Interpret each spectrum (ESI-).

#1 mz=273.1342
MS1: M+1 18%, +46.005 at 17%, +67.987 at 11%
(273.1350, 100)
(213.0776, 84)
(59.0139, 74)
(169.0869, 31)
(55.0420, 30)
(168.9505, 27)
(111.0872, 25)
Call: Ion formula probably C13H21O6-. Retention time: 1226 s. CE 30.
Peak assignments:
  273.1350: precursor
  213.0776: C10H13O5- loss of C3H8O
  169.0869: C9H13O3- loss of C4H8O3
  59.0139: C2H3O2-

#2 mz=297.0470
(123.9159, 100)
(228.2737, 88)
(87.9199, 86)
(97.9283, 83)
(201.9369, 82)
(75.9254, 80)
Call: Reads as inorganic or metal-containing ion. The spectrum may be mixed. Retention time: 1225 s. CE 30.

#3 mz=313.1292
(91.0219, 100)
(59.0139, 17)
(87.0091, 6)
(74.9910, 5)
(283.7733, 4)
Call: The ion is C15H21O7-. This ion alone may not settle the call. Some main peaks are unassigned, so the spectrum may be mixed. The spectrum may be mixed. Retention time: 1225 s. CE 30.

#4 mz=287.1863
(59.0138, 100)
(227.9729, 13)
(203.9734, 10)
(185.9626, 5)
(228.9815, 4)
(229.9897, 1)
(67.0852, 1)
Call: Ion formula probably C15H27O5-. This ion alone may not settle the call. The spectrum may be mixed. Retention time: 1223 s. CE 30.
Peak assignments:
  59.0138: C2H3O2-

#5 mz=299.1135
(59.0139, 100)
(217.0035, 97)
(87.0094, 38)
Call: The ion is C14H19O7-. This scan alone may not settle the call. The spectrum may be mixed. Retention time: 1225 s. CE 30.
Peak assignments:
  87.0094: C3H3O3-
  59.0139: C2H3O2-

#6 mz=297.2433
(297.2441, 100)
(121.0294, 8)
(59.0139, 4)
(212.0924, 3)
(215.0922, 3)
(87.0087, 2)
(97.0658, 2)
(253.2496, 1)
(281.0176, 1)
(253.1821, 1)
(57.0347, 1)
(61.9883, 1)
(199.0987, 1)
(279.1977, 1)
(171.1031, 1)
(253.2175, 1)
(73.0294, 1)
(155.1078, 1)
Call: The ion is C18H33O3-. The spectrum may be mixed. Retention time: 1226 s. CE 30.

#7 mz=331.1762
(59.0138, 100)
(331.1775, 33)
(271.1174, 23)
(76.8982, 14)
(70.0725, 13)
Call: Ion formula probably C16H27O7-. The spectrum may be mixed. Retention time: 1225 s. CE 30.
Peak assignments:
  331.1775: precursor
  59.0138: C2H3O2-

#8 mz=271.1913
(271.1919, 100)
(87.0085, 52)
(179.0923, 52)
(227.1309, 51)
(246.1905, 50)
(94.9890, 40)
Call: Ion formula probably C15H27O4-. The spectrum may be mixed. Retention time: 1225 s. CE 30.

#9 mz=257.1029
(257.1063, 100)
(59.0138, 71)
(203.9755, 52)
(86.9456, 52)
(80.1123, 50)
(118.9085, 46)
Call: The ion is C12H17O6-. This scan alone may not settle the call. The spectrum may be mixed. Retention time: 1225 s. CE 30.

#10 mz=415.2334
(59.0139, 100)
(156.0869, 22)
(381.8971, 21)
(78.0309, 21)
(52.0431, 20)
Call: Ion formula probably C21H35O8-. The spectrum may be mixed. Retention time: 1224 s. CE 30.
Peak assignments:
  59.0139: C2H3O2-

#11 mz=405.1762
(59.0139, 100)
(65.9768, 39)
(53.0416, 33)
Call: Ion formula probably C18H29O10-. The spectrum may be mixed. Retention time: 1224 s. CE 30.
Peak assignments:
  59.0139: C2H3O2-

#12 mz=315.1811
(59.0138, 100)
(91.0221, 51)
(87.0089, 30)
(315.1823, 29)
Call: Ion formula probably C16H27O6-. This scan alone may not settle the call. The spectrum may be mixed. Retention time: 1225 s. CE 30.
Peak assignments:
  315.1823: precursor
  87.0089: C3H3O3-
  59.0138: C2H3O2-

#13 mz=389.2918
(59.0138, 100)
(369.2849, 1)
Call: The ion is C21H41O6-. This scan alone may not settle the call. The spectrum may be mixed. Retention time: 1223 s. CE 30.
Peak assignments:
  59.0138: C2H3O2-

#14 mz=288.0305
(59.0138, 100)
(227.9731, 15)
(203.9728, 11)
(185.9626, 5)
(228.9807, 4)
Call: Candidate ion formulas, none certain: C7H15NO7PS- 0.10. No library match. The spectrum may be mixed. Retention time: 1224 s. CE 30.

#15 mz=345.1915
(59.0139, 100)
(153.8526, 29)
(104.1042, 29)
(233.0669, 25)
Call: Ion formula probably C17H29O7-. The spectrum may be mixed. Retention time: 1224 s. CE 30.
Peak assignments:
  233.0669: C9H13O7- loss of C8H16
  59.0139: C2H3O2-

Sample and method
Source: Caenorhabditis elegans
Mass spectrometer: Thermo Orbitrap ID-X Tribrid
Run details: time: day 1 adult; medium: NGM plates with OP50, 51 mM NaCl; genotype: osm-8(dr170) ptr-23(dr180) double mutant; method: negative mode lipidomics, C18; material: whole worms (day 1 adults); chromatography: Reversed phase; Thermo Accucore Vanquish C18+ UHPLC (100 x 2.1mm, 1.5um)
Title: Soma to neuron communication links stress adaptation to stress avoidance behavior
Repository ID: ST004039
